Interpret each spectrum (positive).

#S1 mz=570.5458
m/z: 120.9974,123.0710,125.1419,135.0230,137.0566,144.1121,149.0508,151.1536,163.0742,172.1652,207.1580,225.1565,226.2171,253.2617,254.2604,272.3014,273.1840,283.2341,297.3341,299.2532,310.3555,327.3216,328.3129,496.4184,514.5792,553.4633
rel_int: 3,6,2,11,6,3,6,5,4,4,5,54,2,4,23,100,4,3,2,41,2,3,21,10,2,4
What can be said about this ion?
Best ion formula, uncertain: C35H72NO4+. This scan alone may not settle the call. Much of the strong signal is not assigned to this ion. Retention time: 22.6 min.

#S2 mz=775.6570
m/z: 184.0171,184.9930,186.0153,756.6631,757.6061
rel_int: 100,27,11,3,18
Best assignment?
Best ion formula, uncertain: C44H90N2O6P+. The selected precursor is its M+2 isotope peak. Retention time: 22.7 min.

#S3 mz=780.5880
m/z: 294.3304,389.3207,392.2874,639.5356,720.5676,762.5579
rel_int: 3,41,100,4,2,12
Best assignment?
Best ion formula, uncertain: C45H83NO7P+. This scan alone may not settle the call. Retention time: 22.7 min.

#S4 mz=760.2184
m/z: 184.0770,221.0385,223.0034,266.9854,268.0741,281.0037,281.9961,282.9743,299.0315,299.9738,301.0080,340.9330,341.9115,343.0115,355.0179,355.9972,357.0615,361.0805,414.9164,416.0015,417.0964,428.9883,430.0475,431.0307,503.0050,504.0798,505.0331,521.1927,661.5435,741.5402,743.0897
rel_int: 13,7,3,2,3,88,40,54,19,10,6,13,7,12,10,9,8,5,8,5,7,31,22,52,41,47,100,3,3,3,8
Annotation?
Reads as siloxane background ion. This scan alone may not settle the call. Retention time: 22.7 min.

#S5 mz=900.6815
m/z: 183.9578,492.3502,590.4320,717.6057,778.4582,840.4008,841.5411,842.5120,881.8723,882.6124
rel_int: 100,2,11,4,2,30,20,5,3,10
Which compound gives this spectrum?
Best ion formula, uncertain: C54H95NO7P+. This scan alone may not settle the call. Much of the strong signal is not assigned to this ion. Retention time: 22.8 min.

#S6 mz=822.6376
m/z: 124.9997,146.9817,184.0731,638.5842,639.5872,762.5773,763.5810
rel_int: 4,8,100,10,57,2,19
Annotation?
Tentatively the lipid PC O-40:5 (C48H88NO7P, [M+H]+). Retention time: 22.8 min.
Assigned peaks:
m/z 639.5872 C47H75+ loss of CH14NO7P
m/z 184.0731 C5H15NO4P+

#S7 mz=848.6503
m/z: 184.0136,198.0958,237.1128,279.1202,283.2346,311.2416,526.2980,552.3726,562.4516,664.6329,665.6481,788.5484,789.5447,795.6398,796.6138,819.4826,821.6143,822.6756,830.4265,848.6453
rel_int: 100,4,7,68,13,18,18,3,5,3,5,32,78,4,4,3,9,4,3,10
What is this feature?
Ion formula C50H91NO7P+; adduct and structure open. This scan alone may not settle the call. Retention time: 22.8 min.

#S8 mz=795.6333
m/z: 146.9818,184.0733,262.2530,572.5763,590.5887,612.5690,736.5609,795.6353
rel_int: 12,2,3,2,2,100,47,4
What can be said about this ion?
C44H89N2NaO6P+; most likely C44H89N2O6P as [M+Na]+. No structure assigned. Class: Sphingolipids. Retention time: 22.8 min.
Assigned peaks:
m/z 795.6353 precursor
m/z 736.5609 C41H80NNaO6P+ loss of C3H9N
m/z 146.9818 C2H5NaO4P+

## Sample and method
Organism or sample type: Homo sapiens
Instrument: LTQ Velos ETD
Study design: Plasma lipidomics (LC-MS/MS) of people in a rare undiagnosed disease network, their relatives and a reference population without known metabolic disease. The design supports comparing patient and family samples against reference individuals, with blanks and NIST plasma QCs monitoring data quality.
Material: blood plasma
Method: LC-MS/MS lipidomics positive mode
Clinical group: undiagnosed disease network participant (proband or relative)
Dataset: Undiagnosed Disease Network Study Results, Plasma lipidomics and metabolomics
